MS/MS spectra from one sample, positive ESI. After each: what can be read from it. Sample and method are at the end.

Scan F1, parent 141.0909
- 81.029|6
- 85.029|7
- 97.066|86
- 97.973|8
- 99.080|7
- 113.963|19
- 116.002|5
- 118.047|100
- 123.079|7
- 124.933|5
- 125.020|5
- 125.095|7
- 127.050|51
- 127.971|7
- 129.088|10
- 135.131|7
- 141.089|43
Ion formula C8H13O2+; adduct and structure open. A better scan would help confirm this. Much of the strong signal is not assigned to this ion. tR 62 s.

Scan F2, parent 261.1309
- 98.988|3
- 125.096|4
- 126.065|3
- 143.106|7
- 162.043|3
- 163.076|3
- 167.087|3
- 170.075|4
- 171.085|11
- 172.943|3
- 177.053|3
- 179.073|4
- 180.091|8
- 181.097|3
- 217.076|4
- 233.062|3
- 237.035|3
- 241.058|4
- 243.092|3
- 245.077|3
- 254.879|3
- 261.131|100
Ion formula probably C10H22NaO6+. Another ion of the same compound would help confirm this. tR 62 s.

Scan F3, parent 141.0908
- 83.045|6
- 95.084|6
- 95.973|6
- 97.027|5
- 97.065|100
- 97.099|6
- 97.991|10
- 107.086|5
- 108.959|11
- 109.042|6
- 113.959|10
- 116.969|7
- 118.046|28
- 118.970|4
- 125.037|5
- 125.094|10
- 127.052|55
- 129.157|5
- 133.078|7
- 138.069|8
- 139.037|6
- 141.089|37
Ion formula C8H13O2+; adduct and structure open. A better scan would help confirm this. tR 63 s.

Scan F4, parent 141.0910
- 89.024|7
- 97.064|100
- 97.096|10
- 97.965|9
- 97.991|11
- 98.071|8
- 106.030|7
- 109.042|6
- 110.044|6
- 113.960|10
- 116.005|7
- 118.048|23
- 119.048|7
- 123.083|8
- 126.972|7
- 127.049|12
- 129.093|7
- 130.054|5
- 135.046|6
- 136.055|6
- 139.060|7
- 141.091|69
Ion formula C8H13O2+; adduct and structure open. A better scan would help confirm this. Estimated probability 0.97. tR 63 s.
Assigned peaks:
- 97.064 C6H9O+ (loss of C2H4O)
- 141.091 C8H13O2+ (precursor)

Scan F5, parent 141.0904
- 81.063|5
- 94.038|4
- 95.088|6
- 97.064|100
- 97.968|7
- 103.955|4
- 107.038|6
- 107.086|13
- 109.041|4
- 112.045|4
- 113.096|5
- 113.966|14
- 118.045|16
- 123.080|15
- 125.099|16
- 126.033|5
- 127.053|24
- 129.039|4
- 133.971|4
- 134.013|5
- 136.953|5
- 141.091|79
Ion formula C8H13O2+; adduct and structure open. A better scan would help confirm this. Estimated probability 0.96. tR 64 s.
Assigned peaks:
- 97.064 C6H9O+ (loss of C2H4O)
- 113.096 C7H13O+ (loss of CO)
- 123.080 C8H11O+ (loss of H2O)
- 141.091 C8H13O2+ (precursor)

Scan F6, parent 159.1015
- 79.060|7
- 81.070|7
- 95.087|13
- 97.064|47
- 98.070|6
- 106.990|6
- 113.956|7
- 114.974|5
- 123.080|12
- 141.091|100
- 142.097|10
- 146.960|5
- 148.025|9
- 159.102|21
C8H15O3+; most likely C8H14O3 as [M+H]+. No structure assigned. A better scan would help confirm this. Estimated probability 0.91. tR 64 s.
Assigned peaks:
- 81.070 C6H9+ (loss of C2H6O3)
- 123.080 C8H11O+ (loss of 2 H2O)
- 141.091 C8H13O2+ (loss of H2O)
- 159.102 C8H15O3+ (precursor)

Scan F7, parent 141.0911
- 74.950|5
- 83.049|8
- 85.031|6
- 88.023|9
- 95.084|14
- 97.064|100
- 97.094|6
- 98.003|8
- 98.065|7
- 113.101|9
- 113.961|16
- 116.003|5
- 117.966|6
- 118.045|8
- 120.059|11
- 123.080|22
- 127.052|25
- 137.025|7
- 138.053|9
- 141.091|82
Ion formula C8H13O2+; adduct and structure open. A better scan would help confirm this. Estimated probability 0.97. tR 65 s.
Assigned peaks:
- 83.049 C5H7O+ (loss of C3H6O)
- 97.064 C6H9O+ (loss of C2H4O)
- 123.080 C8H11O+ (loss of H2O)
- 141.091 C8H13O2+ (precursor)

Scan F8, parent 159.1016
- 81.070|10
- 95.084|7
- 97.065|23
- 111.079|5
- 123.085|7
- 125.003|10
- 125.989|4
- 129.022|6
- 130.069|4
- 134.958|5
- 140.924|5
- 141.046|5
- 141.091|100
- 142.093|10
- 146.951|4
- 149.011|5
C8H15O3+; most likely C8H14O3 as [M+H]+. No structure assigned. A better scan would help confirm this. Estimated probability 0.92. tR 65 s.
Assigned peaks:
- 81.070 C6H9+ (loss of C2H6O3)
- 97.065 C6H9O+ (loss of C2H6O2)
- 141.091 C8H13O2+ (loss of H2O)

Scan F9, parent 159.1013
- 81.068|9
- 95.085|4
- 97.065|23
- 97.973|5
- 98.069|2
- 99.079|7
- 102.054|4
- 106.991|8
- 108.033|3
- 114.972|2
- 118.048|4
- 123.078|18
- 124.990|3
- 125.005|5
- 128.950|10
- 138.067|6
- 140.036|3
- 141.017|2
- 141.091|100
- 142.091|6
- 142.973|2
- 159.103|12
C8H15O3+; most likely C8H14O3 as [M+H]+. No structure assigned. A better scan would help confirm this. Estimated probability 0.92. tR 67 s.
Assigned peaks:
- 95.085 C7H11+ (loss of CH2O2 + H2O)
- 97.065 C6H9O+ (loss of C2H6O2)
- 99.079 C6H11O+ (loss of C2H4O2)
- 141.091 C8H13O2+ (loss of H2O)
- 159.103 C8H15O3+ (precursor)

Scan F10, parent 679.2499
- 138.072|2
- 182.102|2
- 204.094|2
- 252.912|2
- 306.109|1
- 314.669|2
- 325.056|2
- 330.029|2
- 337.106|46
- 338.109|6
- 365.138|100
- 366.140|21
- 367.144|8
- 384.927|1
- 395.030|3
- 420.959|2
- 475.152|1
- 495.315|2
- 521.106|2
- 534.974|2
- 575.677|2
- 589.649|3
Tentative formulas, best first: C27H43N4O14S+ (score 0.13, explains 85%). tR 76 s.

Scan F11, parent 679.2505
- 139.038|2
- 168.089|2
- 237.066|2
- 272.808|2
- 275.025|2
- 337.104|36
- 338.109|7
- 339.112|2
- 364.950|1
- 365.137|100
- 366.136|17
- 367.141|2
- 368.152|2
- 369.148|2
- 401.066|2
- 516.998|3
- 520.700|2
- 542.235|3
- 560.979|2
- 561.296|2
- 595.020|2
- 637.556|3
Tentative formulas, best first: C36H43N2O7S2+ (score 0.12, explains 81%). tR 78 s.

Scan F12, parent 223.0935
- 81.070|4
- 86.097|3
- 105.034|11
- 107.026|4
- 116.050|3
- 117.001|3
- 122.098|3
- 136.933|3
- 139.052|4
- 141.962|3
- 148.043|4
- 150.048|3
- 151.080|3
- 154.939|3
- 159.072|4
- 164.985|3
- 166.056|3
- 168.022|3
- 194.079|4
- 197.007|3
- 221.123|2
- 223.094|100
Fragments with one fitting formula: 81.070 C6H9+. tR 85 s.

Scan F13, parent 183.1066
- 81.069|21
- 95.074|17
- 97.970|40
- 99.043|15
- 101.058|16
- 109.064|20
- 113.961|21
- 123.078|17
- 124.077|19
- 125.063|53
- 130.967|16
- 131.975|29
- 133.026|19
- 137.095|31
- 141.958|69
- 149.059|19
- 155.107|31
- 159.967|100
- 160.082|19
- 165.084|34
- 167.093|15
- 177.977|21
Reads as inorganic or metal-containing ion. A better scan would help confirm this. Estimated probability 0.76. tR 86 s.

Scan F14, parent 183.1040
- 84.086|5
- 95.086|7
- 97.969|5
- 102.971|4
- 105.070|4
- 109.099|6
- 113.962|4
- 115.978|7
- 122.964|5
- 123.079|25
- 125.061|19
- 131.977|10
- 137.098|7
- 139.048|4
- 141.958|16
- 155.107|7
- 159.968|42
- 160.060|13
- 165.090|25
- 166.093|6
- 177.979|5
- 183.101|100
Reads as inorganic or metal-containing ion. A better scan would help confirm this. Estimated probability 0.76. tR 88 s.

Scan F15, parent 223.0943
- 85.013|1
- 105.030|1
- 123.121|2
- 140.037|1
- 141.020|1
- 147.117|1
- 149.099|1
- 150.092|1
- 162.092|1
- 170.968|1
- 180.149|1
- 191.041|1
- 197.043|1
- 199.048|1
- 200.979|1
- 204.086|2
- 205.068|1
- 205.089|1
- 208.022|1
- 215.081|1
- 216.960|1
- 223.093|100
Ion formula probably C10H16NaO4+. A better scan would help confirm this. tR 91 s.

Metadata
Organism or sample type: Homo sapiens
Instrument: maXis
Sample metadata: material: feces
Title: Danone fermentation study
Keywords: fecal, fermentation, fermented foods
